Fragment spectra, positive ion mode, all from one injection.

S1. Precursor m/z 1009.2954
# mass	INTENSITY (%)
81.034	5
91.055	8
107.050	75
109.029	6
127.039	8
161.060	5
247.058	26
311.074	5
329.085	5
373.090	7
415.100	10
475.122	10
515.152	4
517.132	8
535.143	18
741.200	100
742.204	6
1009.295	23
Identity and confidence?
Best ion formula, uncertain: C47H54NaO23+. Energy setting: 27.5.
Assigned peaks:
- 1009.295 C47H54NaO23+ (precursor)
- 741.200 C34H38NaO17+
- 517.132 C23H26NaO12+
- 475.122 C21H24NaO11+
- 415.100 C19H20NaO9+
- 373.090 C17H18NaO8+
- 329.085 C12H18NaO9+
- 247.058 C11H12NaO5+
- 161.060 C10H9O2+
- 127.039 C6H7O3+
- 109.029 C6H5O2+
- 107.050 C7H7O+
- 91.055 C7H7+
- 81.034 C5H5O+

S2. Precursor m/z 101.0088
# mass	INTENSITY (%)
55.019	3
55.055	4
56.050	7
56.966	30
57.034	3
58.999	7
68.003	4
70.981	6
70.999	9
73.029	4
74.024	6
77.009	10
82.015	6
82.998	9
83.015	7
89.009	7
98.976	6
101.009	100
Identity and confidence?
Mass differences fit H2O to 82.998, CH2O to 70.999, C2H2O to 58.999. Formula: undetermined. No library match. Energy setting: 27.5.

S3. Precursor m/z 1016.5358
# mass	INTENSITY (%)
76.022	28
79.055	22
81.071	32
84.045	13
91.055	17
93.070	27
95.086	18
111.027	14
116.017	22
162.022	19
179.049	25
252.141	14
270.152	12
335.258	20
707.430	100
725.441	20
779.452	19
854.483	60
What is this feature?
Mass differences fit C6H10O5 to 854.483. By mass alone: 95.086 C7H11+, 93.070 C7H9+, 91.055 C7H7+, 84.045 C4H6NO+, 81.071 C6H9+. Formula: undetermined. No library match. Energy setting: 27.5.

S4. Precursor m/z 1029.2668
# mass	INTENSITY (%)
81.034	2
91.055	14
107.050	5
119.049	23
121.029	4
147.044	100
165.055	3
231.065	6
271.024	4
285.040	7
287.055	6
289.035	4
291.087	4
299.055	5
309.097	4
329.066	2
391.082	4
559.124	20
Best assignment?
Likely formula C51H48O23 ([M+H]+, ion C51H49O23+). Energy setting: 27.5.
Assigned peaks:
- 309.097 C15H17O7+
- 299.055 C16H11O6+
- 291.087 C15H15O6+
- 287.055 C15H11O6+
- 285.040 C15H9O6+
- 231.065 C13H11O4+
- 147.044 C9H7O2+
- 119.049 C8H7O+
- 107.050 C7H7O+
- 91.055 C7H7+

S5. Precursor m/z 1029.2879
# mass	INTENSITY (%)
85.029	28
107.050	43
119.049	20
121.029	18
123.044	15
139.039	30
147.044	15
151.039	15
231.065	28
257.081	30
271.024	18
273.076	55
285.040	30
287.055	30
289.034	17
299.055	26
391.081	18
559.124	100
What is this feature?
By mass alone: 151.039 C8H7O3+, 139.039 C7H7O3+, 123.044 C7H7O2+, 107.050 C7H7O+, 85.029 C4H5O2+. Formula: undetermined. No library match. Energy setting: 27.5.

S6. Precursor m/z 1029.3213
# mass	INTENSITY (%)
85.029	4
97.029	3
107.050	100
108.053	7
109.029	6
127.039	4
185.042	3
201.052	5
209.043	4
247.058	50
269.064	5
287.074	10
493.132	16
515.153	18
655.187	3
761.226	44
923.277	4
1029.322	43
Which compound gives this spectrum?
Best ion formula, uncertain: C47H58NaO24+. Energy setting: 27.5.
Assigned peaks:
- 1029.322 C47H58NaO24+ (precursor)
- 761.226 C34H42NaO18+
- 515.153 C24H28NaO11+
- 493.132 C21H26NaO12+
- 287.074 C10H16NaO8+
- 269.064 C10H14NaO7+
- 247.058 C11H12NaO5+
- 209.043 C8H10NaO5+
- 201.052 C10H10NaO3+
- 109.029 C6H5O2+
- 107.050 C7H7O+
- 85.029 C4H5O2+
Chance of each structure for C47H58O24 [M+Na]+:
- CC(=O)OCC1OC(OC(CC(=O)OCc2ccc(OC3OC(CO)C(O)C(O)C3O)cc2)(Cc2ccccc2)C(=O)OCc2ccc(OC3OC(CO)C(O)C(O)C3O)cc2)C(OC(C)=O)C(O)C1O (0.21)
- other (0.79)

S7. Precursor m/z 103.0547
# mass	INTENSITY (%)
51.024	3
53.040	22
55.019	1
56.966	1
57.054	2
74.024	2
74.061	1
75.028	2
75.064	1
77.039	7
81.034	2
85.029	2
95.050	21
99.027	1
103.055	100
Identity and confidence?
Best ion formula, uncertain: C8H7+. The call may need more than this one scan. Energy setting: 27.5.
Assigned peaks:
- 103.055 C8H7+ (precursor)
- 77.039 C6H5+ loss of C2H2
- 53.040 C4H5+ loss of C4H2
- 51.024 C4H3+ loss of C4H4

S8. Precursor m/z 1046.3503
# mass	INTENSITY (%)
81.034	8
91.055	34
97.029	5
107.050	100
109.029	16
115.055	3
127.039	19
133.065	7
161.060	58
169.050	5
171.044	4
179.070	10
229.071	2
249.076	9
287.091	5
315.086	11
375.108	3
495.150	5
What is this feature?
By mass alone: 169.050 C8H9O4+, 127.039 C6H7O3+, 109.029 C6H5O2+, 107.050 C7H7O+, 91.055 C7H7+, 81.034 C5H5O+. Formula: undetermined. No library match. Energy setting: 27.5.

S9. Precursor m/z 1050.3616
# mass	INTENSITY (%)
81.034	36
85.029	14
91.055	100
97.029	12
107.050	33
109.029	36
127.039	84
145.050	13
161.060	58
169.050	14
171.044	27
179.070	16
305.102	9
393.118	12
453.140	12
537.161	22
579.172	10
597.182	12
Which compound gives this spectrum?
By mass alone: 127.039 C6H7O3+, 109.029 C6H5O2+, 107.050 C7H7O+, 97.029 C5H5O2+, 91.055 C7H7+, 85.029 C4H5O2+, 81.034 C5H5O+. Formula: undetermined. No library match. Energy setting: 27.5.

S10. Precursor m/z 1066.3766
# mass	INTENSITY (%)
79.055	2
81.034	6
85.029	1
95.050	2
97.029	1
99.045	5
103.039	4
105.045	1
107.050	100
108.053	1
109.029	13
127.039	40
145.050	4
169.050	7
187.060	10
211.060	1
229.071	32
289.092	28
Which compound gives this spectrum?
[M+NH4]+ of C49H60O25; a weak lead is CC(=O)OCC1OC(OC(CC(=O)OCc2ccc(OC3OC(CO)C(O)C(O)C3O)cc2)(Cc2ccccc2)C(=O)OCc2ccc(OC3OC(CO)C(O)C(O)C3O)cc2)C(OC(C)=O)C(OC(C)=O)C1O or something close to it. Class: Organooxygen compounds. Energy setting: 27.5.
Assigned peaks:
- 289.092 C12H17O8+
- 229.071 C10H13O6+
- 187.060 C8H11O5+
- 169.050 C8H9O4+
- 127.039 C6H7O3+
- 109.029 C6H5O2+
- 107.050 C7H7O+
- 99.045 C5H7O2+
- 81.034 C5H5O+
Chance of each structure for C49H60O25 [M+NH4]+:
- CC(=O)OCC1OC(OC(CC(=O)OCc2ccc(OC3OC(CO)C(O)C(O)C3O)cc2)(Cc2ccccc2)C(=O)OCc2ccc(OC3OC(CO)C(O)C(O)C3O)cc2)C(OC(C)=O)C(OC(C)=O)C1O (0.18)
- CC(=O)OCC1OC(OC(CC(=O)OCc2ccc(OC3OC(CO)C(O)C(O)C3O)cc2)(Cc2ccccc2)C(=O)OCc2ccc(OC3OC(CO)C(O)C(O)C3O)cc2)C(OC(C)=O)C(O)C1OC(C)=O (0.06)
- other (0.76)

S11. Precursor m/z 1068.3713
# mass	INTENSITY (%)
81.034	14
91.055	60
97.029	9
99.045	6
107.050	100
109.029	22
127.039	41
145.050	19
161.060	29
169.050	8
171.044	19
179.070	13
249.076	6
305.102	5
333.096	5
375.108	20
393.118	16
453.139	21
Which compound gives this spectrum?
By mass alone: 145.050 C6H9O4+, 127.039 C6H7O3+, 109.029 C6H5O2+, 107.050 C7H7O+, 99.045 C5H7O2+, 97.029 C5H5O2+, 91.055 C7H7+, 81.034 C5H5O+. Formula: undetermined. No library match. Energy setting: 27.5.

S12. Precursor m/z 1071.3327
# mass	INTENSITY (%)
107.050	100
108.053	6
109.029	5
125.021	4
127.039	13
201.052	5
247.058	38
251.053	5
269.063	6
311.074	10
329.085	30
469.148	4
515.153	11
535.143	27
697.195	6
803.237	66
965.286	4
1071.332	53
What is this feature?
Likely formula C49H60O25 ([M+Na]+, ion C49H60NaO25+). Energy setting: 27.5.
Assigned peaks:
- 1071.332 C49H60NaO25+ (precursor)
- 803.237 C36H44NaO19+
- 697.195 C29H38NaO18+
- 515.153 C24H28NaO11+
- 329.085 C12H18NaO9+
- 311.074 C12H16NaO8+
- 269.063 C10H14NaO7+
- 251.053 C10H12NaO6+
- 247.058 C11H12NaO5+
- 201.052 C10H10NaO3+
- 127.039 C6H7O3+
- 109.029 C6H5O2+
- 107.050 C7H7O+
Chance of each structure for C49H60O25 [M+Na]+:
- CC(=O)OCC1OC(OC(CC(=O)OCc2ccc(OC3OC(CO)C(O)C(O)C3O)cc2)(Cc2ccccc2)C(=O)OCc2ccc(OC3OC(CO)C(O)C(O)C3O)cc2)C(OC(C)=O)C(OC(C)=O)C1O (0.09)
- CC(=O)OCC1OC(OC(CC(=O)OCc2ccc(OC3OC(CO)C(O)C(O)C3O)cc2)(Cc2ccccc2)C(=O)OCc2ccc(OC3OC(CO)C(O)C(O)C3O)cc2)C(OC(C)=O)C(O)C1OC(C)=O (0.07)
- other (0.84)

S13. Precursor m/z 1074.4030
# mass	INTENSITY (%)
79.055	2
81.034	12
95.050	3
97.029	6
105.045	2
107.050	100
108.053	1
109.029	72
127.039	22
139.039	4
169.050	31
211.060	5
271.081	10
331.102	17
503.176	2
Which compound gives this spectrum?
[M+NH4]+ of C48H64O26; a weak lead is CC(=O)OCC1OC(OC(CC(=O)OCc2ccc(OC3OC(CO)C(O)C(O)C3O)cc2)(CC(C)C)C(=O)OCc2ccc(OC3OC(CO)C(O)C(O)C3O)cc2)C(OC(C)=O)C(OC(C)=O)C1OC(C)=O or something close to it. Energy setting: 27.5.
Assigned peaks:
- 331.102 C14H19O9+
- 271.081 C12H15O7+
- 211.060 C10H11O5+
- 169.050 C8H9O4+
- 139.039 C7H7O3+
- 127.039 C6H7O3+
- 109.029 C6H5O2+
- 107.050 C7H7O+
- 97.029 C5H5O2+
- 81.034 C5H5O+
Chance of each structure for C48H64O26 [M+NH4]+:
- CC(=O)OCC1OC(OC(CC(=O)OCc2ccc(OC3OC(CO)C(O)C(O)C3O)cc2)(CC(C)C)C(=O)OCc2ccc(OC3OC(CO)C(O)C(O)C3O)cc2)C(OC(C)=O)C(OC(C)=O)C1OC(C)=O (0.56)
- other (0.44)

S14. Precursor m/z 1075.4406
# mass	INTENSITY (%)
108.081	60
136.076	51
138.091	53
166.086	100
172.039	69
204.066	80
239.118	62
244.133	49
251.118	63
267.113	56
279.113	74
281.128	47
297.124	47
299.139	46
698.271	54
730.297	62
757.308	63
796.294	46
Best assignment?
By mass alone: 138.091 C8H12NO+, 136.076 C8H10NO+, 108.081 C7H10N+. Formula: undetermined. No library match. Energy setting: 27.5.

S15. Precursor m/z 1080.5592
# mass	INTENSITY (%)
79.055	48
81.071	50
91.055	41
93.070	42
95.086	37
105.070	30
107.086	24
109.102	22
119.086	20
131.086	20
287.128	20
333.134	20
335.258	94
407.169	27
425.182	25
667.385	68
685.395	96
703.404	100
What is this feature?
Likely formula C51H82O23 ([M+NH4]+, ion C51H86NO23+). Energy setting: 27.5.
Assigned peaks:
- 425.182 C21H29O9+
- 335.258 C21H35O3+
- 333.134 C18H21O6+
- 287.128 C17H19O4+
- 131.086 C10H11+
- 119.086 C9H11+
- 109.102 C8H13+
- 107.086 C8H11+
- 105.070 C8H9+
- 95.086 C7H11+
- 93.070 C7H9+
- 91.055 C7H7+
- 81.071 C6H9+
- 79.055 C6H7+

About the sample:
Organism listed for the study: Arundina graminifolia
Mass spectrometer: Q Exactive
Project: Reference metabolome of Arundina graminifolia, several tissues, redundant spectra removed
